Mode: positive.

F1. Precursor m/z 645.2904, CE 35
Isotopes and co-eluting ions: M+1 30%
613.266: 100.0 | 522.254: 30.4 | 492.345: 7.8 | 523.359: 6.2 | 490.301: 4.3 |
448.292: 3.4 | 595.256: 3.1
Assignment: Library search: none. Tentative formulas, best first: C26H51N2O12P2+, score 0.12. Neutral losses: CH4O to 613.266. Observed at 3546 s.

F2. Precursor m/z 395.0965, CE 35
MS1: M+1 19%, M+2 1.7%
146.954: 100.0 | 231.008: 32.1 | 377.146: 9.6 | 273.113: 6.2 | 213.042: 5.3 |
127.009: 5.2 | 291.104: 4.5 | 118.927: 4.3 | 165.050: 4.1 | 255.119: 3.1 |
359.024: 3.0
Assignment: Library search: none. Tentative formulas, best first: C13H24NaO10S+, score 0.10. Observed at 3557 s.

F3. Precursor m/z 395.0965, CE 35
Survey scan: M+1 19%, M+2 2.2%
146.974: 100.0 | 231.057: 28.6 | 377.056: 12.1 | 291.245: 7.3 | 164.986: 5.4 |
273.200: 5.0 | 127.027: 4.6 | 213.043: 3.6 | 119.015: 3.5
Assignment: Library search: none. Tentative formulas, best first: C12H20N4O9P+, score 0.25. Observed at 3563 s.

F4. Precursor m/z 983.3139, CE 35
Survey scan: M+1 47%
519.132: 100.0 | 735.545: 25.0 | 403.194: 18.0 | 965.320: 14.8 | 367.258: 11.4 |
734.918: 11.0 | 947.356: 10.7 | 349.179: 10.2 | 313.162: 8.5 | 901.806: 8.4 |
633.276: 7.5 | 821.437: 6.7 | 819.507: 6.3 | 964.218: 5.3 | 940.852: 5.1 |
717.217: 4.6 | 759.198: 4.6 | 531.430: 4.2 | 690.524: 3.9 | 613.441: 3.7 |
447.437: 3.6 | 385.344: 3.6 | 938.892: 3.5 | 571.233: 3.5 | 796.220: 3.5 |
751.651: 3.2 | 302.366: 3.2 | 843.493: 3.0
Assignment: Tentative composition C46H56NaO22+. (p = 0.59). Observed at 3564 s.
Peak formulas, by exact mass: 313.162 = C14H26NaO6+; 403.194 = C17H32NaO9+; 519.132 = C19H28NaO15+; 633.276 = C29H45O15+

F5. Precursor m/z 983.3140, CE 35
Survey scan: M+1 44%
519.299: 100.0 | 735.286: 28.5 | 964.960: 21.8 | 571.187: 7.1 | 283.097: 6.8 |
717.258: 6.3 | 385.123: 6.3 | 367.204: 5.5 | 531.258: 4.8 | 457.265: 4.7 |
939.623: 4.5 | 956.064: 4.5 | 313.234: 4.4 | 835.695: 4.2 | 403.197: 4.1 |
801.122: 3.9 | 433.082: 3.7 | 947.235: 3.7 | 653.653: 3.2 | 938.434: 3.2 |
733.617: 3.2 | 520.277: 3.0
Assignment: Tentative composition C46H56NaO22+. Observed at 3566 s.

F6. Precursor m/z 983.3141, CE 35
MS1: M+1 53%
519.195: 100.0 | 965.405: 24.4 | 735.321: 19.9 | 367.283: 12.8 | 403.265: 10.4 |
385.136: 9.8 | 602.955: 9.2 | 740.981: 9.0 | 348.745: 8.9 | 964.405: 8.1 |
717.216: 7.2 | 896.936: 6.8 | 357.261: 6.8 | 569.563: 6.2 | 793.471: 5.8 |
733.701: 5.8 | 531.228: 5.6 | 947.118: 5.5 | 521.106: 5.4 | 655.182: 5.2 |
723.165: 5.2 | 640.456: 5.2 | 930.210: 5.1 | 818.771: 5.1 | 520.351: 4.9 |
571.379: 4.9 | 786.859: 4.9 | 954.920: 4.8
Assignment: Tentative composition C46H56NaO22+. (p = 0.57). Observed at 3568 s.
Peak formulas, by exact mass: 357.261 = C18H38NaO5+; 403.265 = C28H35O2+; 571.379 = C38H51O4+; 655.182 = C27H36NaO17+

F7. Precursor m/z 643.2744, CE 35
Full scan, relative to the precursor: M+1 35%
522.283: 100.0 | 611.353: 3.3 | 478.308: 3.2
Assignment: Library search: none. Tentative formulas, best first: C34H43O12+, score 0.38. Observed at 3575 s.

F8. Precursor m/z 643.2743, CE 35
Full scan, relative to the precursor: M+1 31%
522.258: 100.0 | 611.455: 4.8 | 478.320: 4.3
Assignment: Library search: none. Tentative formulas, best first: C36H40FN4O4S+, score 0.23. Observed at 3584 s.

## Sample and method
Listed for the study as a whole: Petroselinum crispum, blank sample
Acquired on: LTQ-FT (Thermo Fisher Scientific)
This injection: treatment: cultivation shelf grown, 34S labeled; cultivar: Paramount; organism: Petroselinum crispum; tissue: shoot
Dataset: LC-MS analysis of parsley
